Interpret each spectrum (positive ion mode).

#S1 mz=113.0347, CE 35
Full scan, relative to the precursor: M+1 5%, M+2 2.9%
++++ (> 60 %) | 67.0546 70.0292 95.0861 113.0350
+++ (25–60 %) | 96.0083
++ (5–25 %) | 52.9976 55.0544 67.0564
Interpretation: Ion formula C4H5N2O2+; adduct and structure open. A better scan would help confirm this. RT 2.6 min.

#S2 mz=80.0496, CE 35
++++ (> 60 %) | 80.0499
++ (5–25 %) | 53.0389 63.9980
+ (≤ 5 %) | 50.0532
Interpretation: Ion formula probably C5H6N+. Possibly formed in the source. RT 2.6 min.

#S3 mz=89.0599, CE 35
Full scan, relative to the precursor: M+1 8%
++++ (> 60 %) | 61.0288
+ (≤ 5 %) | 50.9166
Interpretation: Likely formula C4H8O2 ([M+H]+, ion C4H9O2+). A better scan would help confirm this. Estimated probability 0.72. RT 2.5 min.
Fragment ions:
  61.0288 = C2H5O2+ (loss of C2H4)
Candidates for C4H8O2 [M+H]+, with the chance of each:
  Ethyl acetate, CCOC(C)=O, p=0.42
  Isopropyl formate, CC(C)OC=O, p=0.07
  1,3-Dioxane, C1COCOC1, p=0.03
  none of these, p=0.48

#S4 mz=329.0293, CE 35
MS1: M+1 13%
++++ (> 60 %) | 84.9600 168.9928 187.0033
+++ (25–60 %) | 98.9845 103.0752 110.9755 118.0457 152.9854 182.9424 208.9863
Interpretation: Reads as calcium adduct ion (CaC10H13N2O8+). A better scan would help confirm this. Estimated probability 0.74. RT 2.5 min.

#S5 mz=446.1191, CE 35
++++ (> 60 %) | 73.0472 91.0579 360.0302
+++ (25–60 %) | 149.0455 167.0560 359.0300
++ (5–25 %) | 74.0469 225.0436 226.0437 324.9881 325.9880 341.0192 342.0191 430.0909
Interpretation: Likely siloxane background ion. Estimated probability 0.95. RT 2.5 min.

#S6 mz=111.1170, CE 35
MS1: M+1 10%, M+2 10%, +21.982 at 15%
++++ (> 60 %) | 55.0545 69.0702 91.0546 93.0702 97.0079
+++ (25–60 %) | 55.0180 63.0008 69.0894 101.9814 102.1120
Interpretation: Ion formula probably C8H15+. Much of the strong signal is not assigned to this ion. RT 2.6 min.

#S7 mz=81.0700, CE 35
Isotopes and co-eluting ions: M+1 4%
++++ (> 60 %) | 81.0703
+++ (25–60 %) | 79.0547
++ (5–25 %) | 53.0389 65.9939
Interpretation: Ion formula probably C6H9+. RT 2.6 min.

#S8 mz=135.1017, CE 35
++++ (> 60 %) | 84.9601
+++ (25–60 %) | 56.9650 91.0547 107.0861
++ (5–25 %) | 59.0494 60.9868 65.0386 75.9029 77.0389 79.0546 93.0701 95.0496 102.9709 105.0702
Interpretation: Ion formula probably C6H15O3+. Much of the strong signal is not assigned to this ion. The spectrum may be mixed. RT 2.5 min.

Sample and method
Species: Vibrio cholerae
Instrument: Thermo Fusion Orbitrap
Strain: N16961 background
Material: bacterial cells
Method: rp pos
Run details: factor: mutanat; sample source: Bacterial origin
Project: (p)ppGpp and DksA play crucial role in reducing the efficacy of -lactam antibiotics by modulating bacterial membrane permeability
